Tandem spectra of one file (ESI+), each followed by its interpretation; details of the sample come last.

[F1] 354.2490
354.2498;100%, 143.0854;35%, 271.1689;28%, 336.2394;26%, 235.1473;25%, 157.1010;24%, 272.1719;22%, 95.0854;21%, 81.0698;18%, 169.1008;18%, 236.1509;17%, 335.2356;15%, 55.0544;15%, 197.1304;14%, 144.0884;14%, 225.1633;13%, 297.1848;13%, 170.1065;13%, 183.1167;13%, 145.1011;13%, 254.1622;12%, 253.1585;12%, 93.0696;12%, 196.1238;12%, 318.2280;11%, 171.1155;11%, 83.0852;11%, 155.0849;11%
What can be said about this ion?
Best ion formula, uncertain: C24H33O2+. The selected precursor is its M+1 isotope peak. (p = 0.86). Eluted at 334 s.

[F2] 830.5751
353.2461;100% C24H33O2+, 389.2673;75% C24H37O4+, 335.2359;40% C24H31O+, 371.2570;39% C24H35O3+, 424.3041;30% C24H42NO5+, 407.2776;28% C24H39O5+, 271.1678;15% C18H23O2+, 235.1476;13% C18H19+, 317.2256;13% C24H29+, 245.1528;12% C16H21O2+, 253.1580;11% C18H21O+, 145.1010;10% C11H13+, 209.1321;10% C16H17+, 157.1011;9% C12H13+, 227.1424;9% C16H19O+, 143.0853;9% C11H11+, 183.1162;8% C14H15+, 95.0853;8% C7H11+, 211.1473;7% C16H19+, 197.1322;7% C15H17+, 225.1626;7% C17H21+, 93.0697;6% C7H9+, 297.1847;6% C20H25O2+, 105.0696;6% C8H9+, 199.1478;6% C15H19+, 243.1374;5% C16H19O2+, 81.0698;5% C6H9+, 107.0854;5% C8H11+
What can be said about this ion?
[2M+NH4]+ of C24H38O5; best candidate, uncertain: 3-alpha-7-beta-12-keto, CC(CCC(=O)O)C1CCC2C3C(O)CC4CC(O)CCC4(C)C3CC(=O)C12C. Likely class: Steroids and steroid derivatives. This ion alone may not settle the call. (p = 0.57). Eluted at 335 s.

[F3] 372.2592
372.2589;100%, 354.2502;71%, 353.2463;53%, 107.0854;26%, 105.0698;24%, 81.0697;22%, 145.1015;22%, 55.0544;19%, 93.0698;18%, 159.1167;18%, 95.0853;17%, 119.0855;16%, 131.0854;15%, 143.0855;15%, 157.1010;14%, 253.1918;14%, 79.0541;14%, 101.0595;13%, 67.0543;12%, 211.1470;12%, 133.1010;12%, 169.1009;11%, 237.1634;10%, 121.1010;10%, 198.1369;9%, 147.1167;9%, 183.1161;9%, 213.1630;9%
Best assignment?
Likely formula C24H38O5 ([M+H-2H2O]+, ion C24H35O3+). The selected precursor is its M+1 isotope peak. (p = 0.76). Eluted at 341 s.

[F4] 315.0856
315.0853;100% C17H15O6+ (precursor), 148.0515;31% C9H8O2+•, 300.0622;13% C16H12O6+•, 203.1273;12%, 137.0594;10% C8H9O2+, 81.0696;9% C6H9+, 283.0599;8% C16H11O5+ (CH4O lost), 69.0698;8% C5H9+, 139.1114;8%, 121.1010;7%, 259.1904;7%, 95.0853;6%, 93.0697;6% C7H9+, 67.0541;6% C5H7+, 133.0278;5% C8H5O2+, 299.0540;5% C16H11O6+ (CH4 lost), 123.0439;5% C7H7O2+, 97.1008;4%, 79.0540;4% C6H7+, 55.0543;4% C4H7+, 97.0646;3% C6H9O+, 268.0359;3% C15H8O5+•, 257.0441;3% C14H9O5+ (C3H6O lost), 179.0333;3% C9H7O4+, 153.0179;3% C7H5O4+, 259.0951;3% C15H15O4+ (C2O2 lost), 85.0645;2% C5H9O+, 109.1010;2%
Identity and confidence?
Likely formula C17H14O6 ([M+H]+, ion C17H15O6+). (p = 0.75). Eluted at 346 s.
Candidates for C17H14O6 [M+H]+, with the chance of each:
- 0.05 COc1ccc(C=C2Oc3c(ccc(O)c3O)C2=O)c(OC)c1
- 0.05 COc1ccc(C=C2Oc3c(ccc(O)c3O)C2=O)cc1OC
- 0.03 COc1ccc(-c2coc3c(O)c(O)ccc3c2=O)cc1OC
- 0.87 not listed

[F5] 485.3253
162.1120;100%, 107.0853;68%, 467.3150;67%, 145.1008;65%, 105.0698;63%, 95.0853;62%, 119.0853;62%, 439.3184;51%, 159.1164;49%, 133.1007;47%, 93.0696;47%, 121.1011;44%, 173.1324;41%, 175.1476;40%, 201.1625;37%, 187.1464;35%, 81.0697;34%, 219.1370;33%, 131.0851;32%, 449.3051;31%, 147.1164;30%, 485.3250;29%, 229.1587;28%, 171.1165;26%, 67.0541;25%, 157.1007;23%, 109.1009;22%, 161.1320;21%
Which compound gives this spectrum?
Losses from the precursor: H2O to 467.3150, 2 H2O to 449.3051. Fragments with one fitting formula: 173.1324 C13H17+, 171.1165 C13H15+, 162.1120 C7H16NO3+, 161.1320 C12H17+, 159.1164 C12H15+, 157.1007 C12H13+, 147.1164 C11H15+, 145.1008 C11H13+, 133.1007 C10H13+, 131.0851 C10H11+, 121.1011 C9H13+, 119.0853 C9H11+, 109.1009 C8H13+, 107.0853 C8H11+, 105.0698 C8H9+, 95.0853 C7H11+, 93.0696 C7H9+, 81.0697 C6H9+, 67.0541 C5H7+. Eluted at 347 s.

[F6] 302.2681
302.2685;100% C17H36NO3+ (precursor), 73.0282;28% C3H5O2+, 256.2626;19% C16H34NO+ (CH2O2 lost), 88.0755;15% C4H10NO+, 57.0700;10% C4H9+, 230.2487;9%, 70.0650;8% C4H8N+, 102.0911;6% C5H12NO+, 180.1017;4%, 71.0854;3% C5H11+, 243.1483;2%, 95.0850;2% C7H11+, 165.1635;2% C12H21+, 67.0543;2% C5H7+, 285.1860;2%, 299.9387;2%, 121.1013;2% C9H13+, 212.1945;2%, 81.0692;2% C6H9+, 69.8929;1%, 77.0993;1%
Which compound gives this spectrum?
Likely formula C17H35NO3 ([M+H]+, ion C17H36NO3+). (p = 0.75). Eluted at 348 s.

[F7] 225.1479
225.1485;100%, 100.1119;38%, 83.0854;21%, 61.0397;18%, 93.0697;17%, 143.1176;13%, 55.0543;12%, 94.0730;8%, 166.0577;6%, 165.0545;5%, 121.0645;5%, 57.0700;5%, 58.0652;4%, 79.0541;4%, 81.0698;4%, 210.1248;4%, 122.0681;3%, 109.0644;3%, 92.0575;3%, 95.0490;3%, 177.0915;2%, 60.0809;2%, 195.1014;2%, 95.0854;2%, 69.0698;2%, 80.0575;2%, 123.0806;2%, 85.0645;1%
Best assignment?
Best ion formula, uncertain: C13H21O3+. This scan alone may not settle the call. Eluted at 349 s.

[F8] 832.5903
371.2568;100% C24H35O3+, 373.2726;87% C24H37O3+, 424.3043;60% C24H42NO5+, 353.2461;44% C24H33O2+, 355.2615;38% C24H35O2+, 389.2651;18%, 145.1012;16% C11H13+, 159.1165;15% C12H15+, 107.0855;14% C8H11+, 426.3194;14% C24H44NO5+, 147.1165;14% C11H15+, 335.2370;13% C24H31O+, 407.2763;12%, 133.1011;12% C10H13+, 185.1324;10% C14H17+, 119.0852;9% C9H11+, 157.1006;9% C12H13+, 105.0696;9% C8H9+, 161.1323;9% C12H17+, 93.0696;9% C7H9+, 131.0853;9% C10H11+, 95.0852;8% C7H11+, 171.1166;8% C13H15+, 391.2827;8% C24H39O4+, 211.1475;8% C16H19+, 199.1477;8% C15H19+, 121.1009;7% C9H13+, 247.1692;7% C16H23O2+
Annotation?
Best ion formula, uncertain: C48H82NO10+. (p = 0.82). Eluted at 350 s.

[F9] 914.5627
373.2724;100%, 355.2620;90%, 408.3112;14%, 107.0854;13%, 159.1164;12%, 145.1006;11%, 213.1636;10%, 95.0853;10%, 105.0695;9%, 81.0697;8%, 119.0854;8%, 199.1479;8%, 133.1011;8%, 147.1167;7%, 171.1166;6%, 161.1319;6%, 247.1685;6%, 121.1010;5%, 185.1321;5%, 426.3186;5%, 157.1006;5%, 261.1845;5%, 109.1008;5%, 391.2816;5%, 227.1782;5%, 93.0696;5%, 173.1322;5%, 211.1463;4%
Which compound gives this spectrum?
Fragments with one fitting formula: 171.1166 C13H15+, 161.1319 C12H17+, 159.1164 C12H15+, 157.1006 C12H13+, 147.1167 C11H15+, 145.1006 C11H13+, 133.1011 C10H13+, 121.1010 C9H13+, 119.0854 C9H11+, 107.0854 C8H11+, 105.0695 C8H9+, 95.0853 C7H11+, 81.0697 C6H9+. Eluted at 350 s.

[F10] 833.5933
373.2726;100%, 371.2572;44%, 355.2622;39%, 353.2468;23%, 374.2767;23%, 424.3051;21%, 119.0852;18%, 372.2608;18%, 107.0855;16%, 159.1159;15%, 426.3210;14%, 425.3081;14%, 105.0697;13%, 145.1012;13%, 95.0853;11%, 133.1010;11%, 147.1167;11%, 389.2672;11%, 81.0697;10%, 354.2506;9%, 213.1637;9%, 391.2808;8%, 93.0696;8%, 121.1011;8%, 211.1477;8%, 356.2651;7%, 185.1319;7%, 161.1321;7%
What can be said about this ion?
Best ion formula, uncertain: C48H82NO10+. The selected precursor is its M+1 isotope peak. (p = 0.80). Eluted at 350 s.

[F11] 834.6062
373.2725;100% C24H37O3+, 355.2619;71% C24H35O2+, 426.3200;14% C24H44NO5+, 391.2827;10% C24H39O4+, 147.1165;9% C11H15+, 107.0853;9% C8H11+, 119.0852;9% C9H11+, 133.1010;9% C10H13+, 159.1164;8% C12H15+, 213.1633;8% C16H21+, 145.1009;7% C11H13+, 105.0695;7% C8H9+, 247.1687;7% C16H23O2+, 95.0852;6% C7H11+, 161.1320;6% C12H17+, 199.1479;6% C15H19+, 121.1008;6% C9H13+, 81.0697;6% C6H9+, 245.1526;5% C16H21O2+, 185.1322;5% C14H17+, 93.0696;5% C7H9+, 337.2528;4% C24H33O+, 261.1839;4%, 211.1473;4%, 227.1422;4%, 109.1008;3%, 131.0853;3%, 135.1169;3%
Which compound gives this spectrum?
[2M+NH4]+ of C24H40O5; best candidate, uncertain: cholic acid, CC(CCC(=O)O)C1CCC2C3C(O)CC4CC(O)CCC4(C)C3CC(O)C12C. Likely class: Steroids and steroid derivatives. This ion alone may not settle the call. (p = 0.53). Eluted at 351 s.

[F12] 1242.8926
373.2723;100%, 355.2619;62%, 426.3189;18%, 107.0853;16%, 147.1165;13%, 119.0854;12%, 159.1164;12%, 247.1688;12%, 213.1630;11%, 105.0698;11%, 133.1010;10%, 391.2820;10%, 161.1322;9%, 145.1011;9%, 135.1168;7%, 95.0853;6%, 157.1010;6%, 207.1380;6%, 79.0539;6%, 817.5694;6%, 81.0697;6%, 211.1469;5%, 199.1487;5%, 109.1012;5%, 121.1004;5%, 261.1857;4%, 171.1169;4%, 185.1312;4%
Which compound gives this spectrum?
Fragments with one fitting formula: 161.1322 C12H17+, 159.1164 C12H15+, 157.1010 C12H13+, 147.1165 C11H15+, 145.1011 C11H13+, 135.1168 C10H15+, 133.1010 C10H13+, 119.0854 C9H11+, 107.0853 C8H11+, 105.0698 C8H9+, 95.0853 C7H11+, 81.0697 C6H9+, 79.0539 C6H7+. Eluted at 351 s.

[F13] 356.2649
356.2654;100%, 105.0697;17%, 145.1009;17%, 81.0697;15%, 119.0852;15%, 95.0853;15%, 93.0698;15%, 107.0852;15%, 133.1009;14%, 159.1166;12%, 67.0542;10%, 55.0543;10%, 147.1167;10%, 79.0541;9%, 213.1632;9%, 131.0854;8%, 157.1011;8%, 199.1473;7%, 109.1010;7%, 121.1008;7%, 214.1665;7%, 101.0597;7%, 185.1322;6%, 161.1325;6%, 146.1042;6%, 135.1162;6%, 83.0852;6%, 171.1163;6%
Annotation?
Best ion formula, uncertain: C24H35O2+. The selected precursor is its M+1 isotope peak. (p = 0.84). Eluted at 353 s.

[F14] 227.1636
71.0490;100% C4H7O+, 81.0697;27% C6H9+, 67.0542;19% C5H7+, 95.0853;15% C7H11+, 93.0697;14% C7H9+, 135.1167;10% C10H15+ (C3H8O3 lost), 100.1118;9%, 79.0540;8% C6H7+, 159.1167;7% C12H15+ (CH8O3 lost), 107.0853;7% C8H11+, 149.1322;7% C11H17+ (C2H6O3 lost), 131.0852;5% C10H11+ (C3H12O3 lost), 133.1012;5% C10H13+ (C3H10O3 lost), 177.1270;4%, 83.0852;4%, 117.0696;3%, 55.0544;3%, 157.1010;3%, 121.1008;3%, 171.1165;3%, 185.1311;3%, 105.0695;3%, 97.0649;3%, 85.0648;3%, 69.0697;3%, 111.0804;3%, 185.0962;3%, 91.0641;3%
What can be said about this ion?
Tentatively the lipid FA 12:2;O methyl ester (C13H22O3, [M+H]+). (p = 0.59). Eluted at 354 s.

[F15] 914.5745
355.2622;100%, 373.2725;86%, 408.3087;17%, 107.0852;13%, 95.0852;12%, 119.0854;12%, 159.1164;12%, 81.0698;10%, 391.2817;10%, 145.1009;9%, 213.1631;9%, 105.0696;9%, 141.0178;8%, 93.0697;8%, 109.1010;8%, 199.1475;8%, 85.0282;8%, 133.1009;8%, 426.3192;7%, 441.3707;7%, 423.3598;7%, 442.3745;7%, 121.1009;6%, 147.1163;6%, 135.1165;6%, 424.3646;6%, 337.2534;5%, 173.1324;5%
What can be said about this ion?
Fragments with one fitting formula: 173.1324 C13H17+, 159.1164 C12H15+, 147.1163 C11H15+, 145.1009 C11H13+, 135.1165 C10H15+, 133.1009 C10H13+, 121.1009 C9H13+, 119.0854 C9H11+, 109.1010 C8H13+, 107.0852 C8H11+, 105.0696 C8H9+, 95.0852 C7H11+, 93.0697 C7H9+, 85.0282 C4H5O2+, 81.0698 C6H9+. Eluted at 354 s.

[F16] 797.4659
141.0180;100% C6H5O4+, 423.3612;93% C30H47O+, 441.3716;93% C30H49O2+, 95.0854;81% C7H11+, 85.0283;67% C4H5O2+, 109.1011;56% C8H13+, 121.1010;46% C9H13+, 119.0855;40% C9H11+, 107.0853;40% C8H11+, 81.0697;38% C6H9+, 95.0125;38% C5H3O2+, 135.1166;32% C10H15+, 161.1322;30% C12H17+, 93.0697;29% C7H9+, 203.1793;29% C15H23+, 163.0595;28% C6H11O5+, 97.0284;26% C5H5O2+, 147.1168;26% C11H15+, 133.1013;25% C10H13+, 105.0699;24% C8H9+, 175.1483;24% C13H19+, 149.1322;22% C11H17+, 61.0284;21% C2H5O2+, 91.0388;21% C3H7O3+, 599.3969;21% C29H59O12+, 189.1636;20% C14H21+, 177.1636;18% C13H21+, 163.1479;18% C12H19+
Best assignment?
[M+H]+ of C42H68O14; a weak lead is Soyasaponin III, CC1(C)CC(O)C2(C)CCC3(C)C(=CCC4C5(C)CCC(OC6OC(C(=O)O)C(O)C(O)C6OC6OC(CO)C(O)C(O)C6O)C(C)(CO)C5CCC43C)C2C1 or something close to it. (p = 0.52). Eluted at 355 s.
Candidates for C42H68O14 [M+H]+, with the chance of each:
- 0.29 Soyasaponin III, CC1(C)CC(O)C2(C)CCC3(C)C(=CCC4C5(C)CCC(OC6OC(C(=O)O)C(O)C(O)C6OC6OC(CO)C(O)C(O)C6O)C(C)(CO)C5CCC43C)C2C1
- 0.71 not listed

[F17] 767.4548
441.3712;100% C30H49O2+, 423.3611;100% C30H47O+, 141.0180;91% C6H5O4+, 95.0854;85% C7H11+, 109.1010;65% C8H13+, 107.0854;52% C8H11+, 121.1010;49% C9H13+, 203.1791;47% C15H23+, 81.0697;44% C6H9+, 133.1009;40% C10H13+, 135.1165;39% C10H15+, 119.0854;36% C9H11+, 161.1322;35% C12H17+, 95.0127;33% C5H3O2+, 105.0697;29% C8H9+, 93.0697;29% C7H9+, 149.1322;27% C11H17+, 85.0283;27% C4H5O2+, 175.1475;26% C13H19+, 159.1166;25% C12H15+, 217.1949;25% C16H25+, 163.1477;24% C12H19+, 147.1169;24% C11H15+, 189.1630;24% C14H21+, 201.1634;23% C15H21+, 215.1793;22% C16H23+, 73.0282;22% C3H5O2+, 111.0803;22% C7H11O+
Annotation?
Likely Soyasaponin IV, CC1(C)CC(O)C2(C)CCC3(C)C(=CCC4C5(C)CCC(OC6OC(C(=O)O)C(O)C(O)C6OC6OCC(O)C(O)C6O)C(C)(CO)C5CCC43C)C2C1 or a close isomer (C41H66O13, [M+H]+). Likely class: Prenol lipids. (p = 0.90). Eluted at 356 s.
Candidates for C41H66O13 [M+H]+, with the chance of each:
- 0.18 Soyasaponin IV, CC1(C)CC(O)C2(C)CCC3(C)C(=CCC4C5(C)CCC(OC6OC(C(=O)O)C(O)C(O)C6OC6OCC(O)C(O)C6O)C(C)(CO)C5CCC43C)C2C1
- 0.82 not listed

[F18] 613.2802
462.2660;100%, 480.2770;57%, 126.0217;57% C2H8NO3S+, 498.2857;42%, 337.2521;32%, 516.2963;20% C26H46NO7S+ (H3NO3S lost), 209.1322;20%, 319.2404;18%, 227.1419;17% C16H19O+, 159.1165;13% C12H15+, 157.1011;13% C12H13+, 105.0696;13% C8H9+, 213.1633;13% C16H21+, 199.1483;12% C15H19+, 143.0853;12% C11H11+, 81.0696;12% C6H9+, 95.0851;12% C7H11+, 208.0624;12%, 107.0852;11% C8H11+, 185.1320;11% C14H17+, 119.0855;10% C9H11+, 145.1010;9% C11H13+, 67.0541;7% C5H7+, 147.1165;7% C11H15+, 183.1166;7% C14H15+, 227.1801;6%, 197.1316;6% C15H17+, 79.0543;6% C6H7+
Best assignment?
Ion formula C26H49N2O10S2+; adduct and structure open. Likely class: Steroids and steroid derivatives. (p = 0.97). Eluted at 358 s.

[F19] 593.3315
180.1016;100% C10H14NO2+, 303.1696;54% C17H23N2O3+, 124.0755;23% C7H10NO+, 468.2483;8% C26H34N3O5+, 344.1716;7%, 343.1639;6% C19H23N2O4+, 138.0912;6% C8H12NO+, 164.0702;5% C9H10NO2+, 136.0756;5% C8H10NO+, 120.0804;4%, 593.3254;3% C33H45N4O6+ (precursor), 121.0885;2%, 285.1584;2%
Best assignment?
[M+H]+ of C33H44N4O6, probably Urobilinogen, CCC1=C(C)C(Cc2[nH]c(Cc3[nH]c(CC4NC(=O)C(C)=C4CC)c(C)c3CCC(=O)O)c(CCC(=O)O)c2C)NC1=O. Likely class: Tetrapyrroles and derivatives. (p = 0.71). Eluted at 359 s.
Candidates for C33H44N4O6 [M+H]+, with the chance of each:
- 0.71 Urobilinogen, CCC1=C(C)C(Cc2[nH]c(Cc3[nH]c(CC4NC(=O)C(C)=C4CC)c(C)c3CCC(=O)O)c(CCC(=O)O)c2C)NC1=O
- 0.06 CCC1=C(C)C(Cc2[nH]c(Cc3[nH]c(CC4NC(=O)C(CC)=C4C)c(C)c3CCC(=O)O)c(CCC(=O)O)c2C)NC1=O
- 0.23 not listed

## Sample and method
Source: Mus musculus
Mass spectrometer: Q Exactive
Extract: 70% methanol
Genotype: wild type
Material: feces
Dataset: BAAT knockout mouse metabolome
